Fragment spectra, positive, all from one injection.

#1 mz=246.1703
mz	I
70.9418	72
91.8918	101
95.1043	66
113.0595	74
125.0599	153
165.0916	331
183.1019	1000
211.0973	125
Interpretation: C12H24NO4+; most likely C12H20O4 as [M+NH4]+. No structure assigned. (p = 0.89). Eluted at 1.4 min.

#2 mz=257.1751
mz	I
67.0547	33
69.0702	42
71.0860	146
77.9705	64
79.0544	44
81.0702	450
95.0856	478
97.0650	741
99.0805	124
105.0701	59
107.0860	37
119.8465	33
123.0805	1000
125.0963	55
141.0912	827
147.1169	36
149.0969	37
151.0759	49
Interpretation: C14H25O4+; most likely C14H24O4 as [M+H]+. No structure assigned. (p = 0.81). Eluted at 4.6 min.

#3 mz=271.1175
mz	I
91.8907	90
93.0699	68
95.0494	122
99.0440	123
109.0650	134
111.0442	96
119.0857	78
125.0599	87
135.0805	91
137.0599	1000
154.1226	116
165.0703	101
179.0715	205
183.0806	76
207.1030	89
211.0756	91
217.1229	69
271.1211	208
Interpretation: Precursor loses C6H10O5 to 109.0650. Low-mass fragments fit 135.0805 C9H11O+, 111.0442 C6H7O2+, 109.0650 C7H9O+, 99.0440 C5H7O2+, 95.0494 C6H7O+. No confident formula. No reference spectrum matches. Eluted at 2.4 min.

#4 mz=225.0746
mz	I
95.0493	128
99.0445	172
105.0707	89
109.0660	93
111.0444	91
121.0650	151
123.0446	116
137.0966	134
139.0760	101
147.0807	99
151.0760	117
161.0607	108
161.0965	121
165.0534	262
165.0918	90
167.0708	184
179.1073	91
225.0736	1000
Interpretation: Precursor loses C2H4O2 to 165.0534. Low-mass fragments fit 167.0708 C9H11O3+, 137.0966 C9H13O+, 121.0650 C8H9O+, 99.0445 C5H7O2+, 95.0493 C6H7O+. No confident formula. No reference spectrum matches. Eluted at 0.5 min.

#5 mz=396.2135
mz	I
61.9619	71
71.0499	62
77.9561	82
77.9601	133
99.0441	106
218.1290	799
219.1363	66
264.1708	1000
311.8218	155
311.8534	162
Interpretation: Precursor loses C5H8O4 to 264.1708. Low-mass fragments fit 99.0441 C5H7O2+. Ranked ion formulas (unconfirmed): C19H30N3O6+ (56% of fragment height). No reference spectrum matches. Eluted at 3.4 min.

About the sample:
Organism: Homo sapiens
Instrument: Q Exactive
Sample: material: skin swab
Dataset: Pharm vs Control Skin study
Keywords: Skin, Metabolomics, Drugs
Accession: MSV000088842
